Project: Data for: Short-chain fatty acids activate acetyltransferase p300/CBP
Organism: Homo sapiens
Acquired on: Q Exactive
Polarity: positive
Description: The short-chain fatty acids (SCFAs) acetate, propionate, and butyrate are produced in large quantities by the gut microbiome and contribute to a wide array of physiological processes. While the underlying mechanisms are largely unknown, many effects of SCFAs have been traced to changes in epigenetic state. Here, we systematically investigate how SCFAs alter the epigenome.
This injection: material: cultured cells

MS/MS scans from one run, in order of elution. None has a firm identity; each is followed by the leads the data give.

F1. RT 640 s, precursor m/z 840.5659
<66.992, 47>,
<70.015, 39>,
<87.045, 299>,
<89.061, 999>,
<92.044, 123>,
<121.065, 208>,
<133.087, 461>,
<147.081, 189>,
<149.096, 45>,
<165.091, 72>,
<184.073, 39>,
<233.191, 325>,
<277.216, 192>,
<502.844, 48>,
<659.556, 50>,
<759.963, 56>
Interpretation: Likely Triton X-100.14, CC(C)(C)CC(C)(C)c1ccc(OCCOCCOCCOCCOCCOCCOCCOCCOCCOCCOCCOCCOCCOCCO)cc1 (C42H78O15, [M+NH4]+).
Candidates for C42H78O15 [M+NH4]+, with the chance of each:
- Triton X-100.14, CC(C)(C)CC(C)(C)c1ccc(OCCOCCOCCOCCOCCOCCOCCOCCOCCOCCOCCOCCOCCOCCO)cc1 (0.74)
- CCCCCCCCc1ccc(OCCOCCOCCOCCOCCOCCOCCOCCOCCOCCOCCOCCOCCOCCO)cc1 (0.03)
- none of these (0.23)
Peak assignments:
- 277.216 C18H29O2+
- 233.191 C16H25O+
- 165.091 C10H13O2+
- 149.096 C10H13O+
- 147.081 C10H11O+
- 133.087 C6H13O3+
- 121.065 C8H9O+
- 89.061 C4H9O2+
- 87.045 C4H7O2+

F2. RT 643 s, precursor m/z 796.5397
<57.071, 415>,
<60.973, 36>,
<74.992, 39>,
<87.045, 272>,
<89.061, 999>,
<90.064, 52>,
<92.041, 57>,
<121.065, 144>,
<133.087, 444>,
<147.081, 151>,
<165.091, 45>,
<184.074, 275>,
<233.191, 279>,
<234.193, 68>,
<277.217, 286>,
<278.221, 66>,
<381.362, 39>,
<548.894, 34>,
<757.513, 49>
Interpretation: C40H78NO14+; most likely C40H74O14 as [M+NH4]+. No structure assigned.
Candidates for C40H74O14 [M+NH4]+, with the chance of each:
- Triton X-100.13, CC(C)(C)CC(C)(C)c1ccc(OCCOCCOCCOCCOCCOCCOCCOCCOCCOCCOCCOCCOCCO)cc1 (0.49)
- CCCCCCCCc1ccc(OCCOCCOCCOCCOCCOCCOCCOCCOCCOCCOCCOCCOCCO)cc1 (0.20)
- none of these (0.31)
Peak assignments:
- 277.217 C18H29O2+
- 233.191 C16H25O+
- 184.074 C9H12O4+•
- 165.091 C10H13O2+
- 147.081 C10H11O+
- 133.087 C6H13O3+
- 121.065 C8H9O+
- 89.061 C4H9O2+
- 87.045 C4H7O2+
- 57.071 C4H9+

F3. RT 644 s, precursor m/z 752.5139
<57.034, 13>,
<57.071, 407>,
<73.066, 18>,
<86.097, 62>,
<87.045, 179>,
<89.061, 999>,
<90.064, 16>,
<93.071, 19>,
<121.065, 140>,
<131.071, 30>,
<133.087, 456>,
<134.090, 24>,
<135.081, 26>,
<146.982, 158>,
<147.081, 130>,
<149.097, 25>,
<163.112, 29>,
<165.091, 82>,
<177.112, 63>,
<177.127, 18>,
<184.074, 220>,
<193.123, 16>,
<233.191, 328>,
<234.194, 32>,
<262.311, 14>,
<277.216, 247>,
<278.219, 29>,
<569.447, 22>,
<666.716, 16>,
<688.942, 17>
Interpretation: Likely CC(C)(C)CC(C)(C)c1ccc(OCCOCCOCCOCCOCCOCCOCCOCCOCCOCCOCCOCCO)cc1 (C38H70O13, [M+NH4]+).
Candidates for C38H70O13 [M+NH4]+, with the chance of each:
- CC(C)(C)CC(C)(C)c1ccc(OCCOCCOCCOCCOCCOCCOCCOCCOCCOCCOCCOCCO)cc1 (0.74)
- CCCCCCCCc1ccc(OCCOCCOCCOCCOCCOCCOCCOCCOCCOCCOCCOCCO)cc1 (0.04)
- none of these (0.22)
Peak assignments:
- 277.216 C18H29O2+
- 233.191 C16H25O+
- 184.074 C9H12O4+•
- 177.112 C8H17O4+
- 165.091 C10H13O2+
- 147.081 C10H11O+
- 133.087 C6H13O3+
- 121.065 C8H9O+
- 89.061 C4H9O2+
- 87.045 C4H7O2+
- 57.071 C4H9+

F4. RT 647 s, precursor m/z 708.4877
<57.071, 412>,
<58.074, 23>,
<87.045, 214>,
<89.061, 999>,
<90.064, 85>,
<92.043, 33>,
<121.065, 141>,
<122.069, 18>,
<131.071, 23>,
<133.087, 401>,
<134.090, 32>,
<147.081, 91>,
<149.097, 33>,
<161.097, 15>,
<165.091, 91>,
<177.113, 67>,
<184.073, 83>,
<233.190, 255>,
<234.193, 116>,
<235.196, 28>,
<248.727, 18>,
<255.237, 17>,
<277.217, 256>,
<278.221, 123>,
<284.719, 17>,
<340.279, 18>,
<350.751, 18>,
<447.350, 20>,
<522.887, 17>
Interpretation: Likely Octoxynol-11, CC(C)(C)CC(C)(C)c1ccc(OCCOCCOCCOCCOCCOCCOCCOCCOCCOCCOCCO)cc1 (C36H66O12, [M+NH4]+).
Candidates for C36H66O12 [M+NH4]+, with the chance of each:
- Octoxynol-11, CC(C)(C)CC(C)(C)c1ccc(OCCOCCOCCOCCOCCOCCOCCOCCOCCOCCOCCO)cc1 (0.75)
- CCCCCCCCc1ccc(OCCOCCOCCOCCOCCOCCOCCOCCOCCOCCOCCO)cc1 (0.03)
- none of these (0.22)
Peak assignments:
- 277.217 C18H29O2+
- 233.190 C16H25O+
- 177.113 C8H17O4+
- 165.091 C10H13O2+
- 147.081 C10H11O+
- 133.087 C6H13O3+
- 121.065 C8H9O+
- 89.061 C4H9O2+
- 87.045 C4H7O2+
- 57.071 C4H9+

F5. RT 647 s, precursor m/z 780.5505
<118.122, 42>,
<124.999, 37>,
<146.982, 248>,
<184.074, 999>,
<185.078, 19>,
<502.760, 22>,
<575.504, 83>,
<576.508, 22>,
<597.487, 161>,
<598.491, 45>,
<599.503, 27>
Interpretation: Ion formula probably C42H80NNaO8P+.
Peak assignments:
- 146.982 C2H5NaO4P+
- 118.122 C6H16NO+

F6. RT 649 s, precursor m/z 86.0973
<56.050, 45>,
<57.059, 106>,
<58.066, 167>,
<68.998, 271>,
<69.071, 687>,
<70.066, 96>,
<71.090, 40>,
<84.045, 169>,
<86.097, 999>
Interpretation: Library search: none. Formula: undetermined. Neutral losses: NH3 to 69.071, C2H4 to 58.066. Low-mass fragments fit 70.066 C4H8N+, 69.071 C5H9+, 58.066 C3H8N+, 56.050 C3H6N+.

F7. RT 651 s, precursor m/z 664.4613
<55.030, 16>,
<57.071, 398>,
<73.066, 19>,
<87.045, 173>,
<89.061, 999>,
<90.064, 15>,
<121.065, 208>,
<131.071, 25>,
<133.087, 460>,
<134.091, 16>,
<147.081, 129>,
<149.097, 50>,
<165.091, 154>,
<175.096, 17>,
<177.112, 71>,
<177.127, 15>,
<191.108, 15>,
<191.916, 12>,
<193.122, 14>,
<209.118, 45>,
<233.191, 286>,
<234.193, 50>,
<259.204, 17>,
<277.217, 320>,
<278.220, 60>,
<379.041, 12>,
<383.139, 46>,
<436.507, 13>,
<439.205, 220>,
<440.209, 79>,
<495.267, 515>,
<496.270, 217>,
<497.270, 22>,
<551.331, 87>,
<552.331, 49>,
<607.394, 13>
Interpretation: Ion formula probably C34H66NO11+.
Peak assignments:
- 277.217 C18H29O2+
- 233.191 C16H25O+
- 209.118 C12H17O3+
- 177.112 C8H17O4+
- 165.091 C10H13O2+
- 149.097 C10H13O+
- 147.081 C10H11O+
- 133.087 C6H13O3+
- 121.065 C8H9O+
- 89.061 C4H9O2+
- 87.045 C4H7O2+
- 57.071 C4H9+

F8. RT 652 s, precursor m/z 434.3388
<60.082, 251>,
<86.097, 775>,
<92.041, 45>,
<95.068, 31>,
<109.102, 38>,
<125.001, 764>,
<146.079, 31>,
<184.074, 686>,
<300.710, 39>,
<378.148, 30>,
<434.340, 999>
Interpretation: C23H49NO4P+; most likely C23H48NO4P as [M+H]+. No structure assigned.
Candidates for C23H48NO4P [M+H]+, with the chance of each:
- oleylphosphocholine, CCCCCCCCC=CCCCCCCCCOP(=O)([O-])OCC[N+](C)(C)C (0.30)
- none of these (0.70)
Peak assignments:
- 434.340 C23H49NO4P+ (precursor)
- 184.074 C5H15NO4P+
- 125.001 C2H6O4P+
- 109.102 C8H13+
- 86.097 C5H12N+
- 60.082 C3H10N+

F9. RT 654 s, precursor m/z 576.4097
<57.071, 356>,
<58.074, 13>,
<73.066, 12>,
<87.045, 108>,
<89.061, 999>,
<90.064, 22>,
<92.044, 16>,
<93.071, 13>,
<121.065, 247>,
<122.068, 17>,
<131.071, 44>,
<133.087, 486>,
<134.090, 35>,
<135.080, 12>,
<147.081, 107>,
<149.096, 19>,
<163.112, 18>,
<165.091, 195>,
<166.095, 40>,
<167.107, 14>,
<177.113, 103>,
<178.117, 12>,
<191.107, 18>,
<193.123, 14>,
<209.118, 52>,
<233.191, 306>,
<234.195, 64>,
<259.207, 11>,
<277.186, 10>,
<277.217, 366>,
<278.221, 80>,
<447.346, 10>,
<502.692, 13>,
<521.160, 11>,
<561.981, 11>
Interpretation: Likely Anapoe-X-114, CC(C)(C)CC(C)(C)c1ccc(OCCOCCOCCOCCOCCOCCOCCOCCO)cc1 (C30H54O9, [M+NH4]+).
Candidates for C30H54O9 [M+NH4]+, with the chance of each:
- Anapoe-X-114, CC(C)(C)CC(C)(C)c1ccc(OCCOCCOCCOCCOCCOCCOCCOCCO)cc1 (0.72)
- none of these (0.28)
Peak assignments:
- 277.217 C18H29O2+
- 233.191 C16H25O+
- 209.118 C12H17O3+
- 177.113 C8H17O4+
- 165.091 C10H13O2+
- 147.081 C10H11O+
- 133.087 C6H13O3+
- 131.071 C6H11O3+
- 121.065 C8H9O+
- 89.061 C4H9O2+
- 87.045 C4H7O2+
- 57.071 C4H9+

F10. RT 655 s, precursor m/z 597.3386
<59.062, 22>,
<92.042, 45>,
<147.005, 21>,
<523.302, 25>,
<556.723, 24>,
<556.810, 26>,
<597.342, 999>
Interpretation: The ion is C30H54KO9+. Another ion of the same compound would help confirm this.

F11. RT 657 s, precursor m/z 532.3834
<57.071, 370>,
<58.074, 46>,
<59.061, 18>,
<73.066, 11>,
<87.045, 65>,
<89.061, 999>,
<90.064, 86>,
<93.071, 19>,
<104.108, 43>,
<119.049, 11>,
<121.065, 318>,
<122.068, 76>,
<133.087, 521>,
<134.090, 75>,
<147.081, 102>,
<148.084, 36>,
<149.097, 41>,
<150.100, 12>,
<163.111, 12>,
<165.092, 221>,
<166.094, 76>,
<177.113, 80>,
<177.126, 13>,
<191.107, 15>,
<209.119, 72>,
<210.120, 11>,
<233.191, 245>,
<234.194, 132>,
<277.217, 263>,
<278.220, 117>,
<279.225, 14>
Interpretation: Likely CC(C)(C)CC(C)(C)c1ccc(OCCOCCOCCOCCOCCOCCOCCO)cc1 (C28H50O8, [M+NH4]+).
Candidates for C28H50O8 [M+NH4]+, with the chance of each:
- CC(C)(C)CC(C)(C)c1ccc(OCCOCCOCCOCCOCCOCCOCCO)cc1 (0.77)
- none of these (0.23)
Peak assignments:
- 277.217 C18H29O2+
- 233.191 C16H25O+
- 209.119 C12H17O3+
- 165.092 C10H13O2+
- 149.097 C10H13O+
- 147.081 C10H11O+
- 121.065 C8H9O+
- 87.045 C4H7O2+
- 57.071 C4H9+

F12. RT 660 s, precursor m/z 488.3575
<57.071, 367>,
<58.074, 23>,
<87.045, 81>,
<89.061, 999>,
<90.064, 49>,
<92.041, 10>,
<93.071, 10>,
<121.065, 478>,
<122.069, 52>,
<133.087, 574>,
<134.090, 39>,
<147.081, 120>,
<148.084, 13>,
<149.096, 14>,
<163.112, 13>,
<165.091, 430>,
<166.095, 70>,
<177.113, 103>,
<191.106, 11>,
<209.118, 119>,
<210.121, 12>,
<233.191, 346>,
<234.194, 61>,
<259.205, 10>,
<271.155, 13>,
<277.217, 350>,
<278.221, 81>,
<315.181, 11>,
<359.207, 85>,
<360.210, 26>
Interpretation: Likely CC(C)(C)CC(C)(C)c1ccc(OCCOCCOCCOCCOCCOCCO)cc1 (C26H46O7, [M+NH4]+).
Candidates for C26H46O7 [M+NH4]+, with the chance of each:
- CC(C)(C)CC(C)(C)c1ccc(OCCOCCOCCOCCOCCOCCO)cc1 (0.76)
- none of these (0.24)
Peak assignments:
- 359.207 C18H31O7+
- 233.191 C16H25O+
- 209.118 C12H17O3+
- 165.091 C10H13O2+
- 147.081 C10H11O+
- 121.065 C8H9O+
- 87.045 C4H7O2+
- 57.071 C4H9+

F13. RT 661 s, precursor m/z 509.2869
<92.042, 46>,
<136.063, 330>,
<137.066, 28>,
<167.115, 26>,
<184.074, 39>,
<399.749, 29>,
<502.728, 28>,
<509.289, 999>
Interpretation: The ion is C26H46KO7+. Another ion of the same compound would help confirm this.

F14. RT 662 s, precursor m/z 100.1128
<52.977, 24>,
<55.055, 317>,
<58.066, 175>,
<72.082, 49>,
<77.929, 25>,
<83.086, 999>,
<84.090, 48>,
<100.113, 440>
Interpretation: Likely Cyclohexylamine, NC1CCCCC1 (C6H13N, [M+H]+). Class: Organonitrogen compounds.
Candidates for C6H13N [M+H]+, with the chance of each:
- Cyclohexylamine, NC1CCCCC1 (0.71)
- none of these (0.29)
Peak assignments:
- 100.113 C6H14N+ (precursor)
- 83.086 C6H11+ (loss of NH3)
- 72.082 C4H10N+ (loss of C2H4)
- 58.066 C3H8N+ (loss of C3H6)
- 55.055 C4H7+ (loss of C2H7N)

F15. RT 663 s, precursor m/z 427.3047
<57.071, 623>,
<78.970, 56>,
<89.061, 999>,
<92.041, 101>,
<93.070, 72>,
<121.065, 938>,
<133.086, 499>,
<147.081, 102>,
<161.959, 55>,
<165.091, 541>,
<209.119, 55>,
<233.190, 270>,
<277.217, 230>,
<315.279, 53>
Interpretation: [M+H]+ of C24H42O6; best candidate, uncertain: CC(C)(C)CC(C)(C)c1ccc(OCCOCCOCCOCCOCCO)cc1.
Candidates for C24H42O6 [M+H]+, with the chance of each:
- CC(C)(C)CC(C)(C)c1ccc(OCCOCCOCCOCCOCCO)cc1 (0.68)
- none of these (0.32)
Peak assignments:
- 277.217 C18H29O2+
- 233.190 C16H25O+
- 209.119 C12H17O3+
- 165.091 C10H13O2+
- 147.081 C10H11O+
- 121.065 C8H9O+
- 93.070 C7H9+
- 57.071 C4H9+

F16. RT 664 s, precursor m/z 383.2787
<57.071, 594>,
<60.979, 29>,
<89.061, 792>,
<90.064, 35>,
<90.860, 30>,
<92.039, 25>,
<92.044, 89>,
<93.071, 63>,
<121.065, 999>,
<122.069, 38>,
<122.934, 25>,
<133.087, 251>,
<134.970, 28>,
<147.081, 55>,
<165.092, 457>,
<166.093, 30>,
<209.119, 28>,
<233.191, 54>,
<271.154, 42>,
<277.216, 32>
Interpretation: Likely Triton X-45(n=4), CC(C)(C)CC(C)(C)c1ccc(OCCOCCOCCOCCO)cc1 (C22H38O5, [M+H]+). Class: Benzene and substituted derivatives.
Candidates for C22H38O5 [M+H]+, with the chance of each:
- Triton X-45(n=4), CC(C)(C)CC(C)(C)c1ccc(OCCOCCOCCOCCO)cc1 (0.75)
- none of these (0.25)
Peak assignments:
- 271.154 C14H23O5+
- 233.191 C16H25O+
- 165.092 C10H13O2+
- 147.081 C10H11O+
- 121.065 C8H9O+
- 93.071 C7H9+
- 57.071 C4H9+
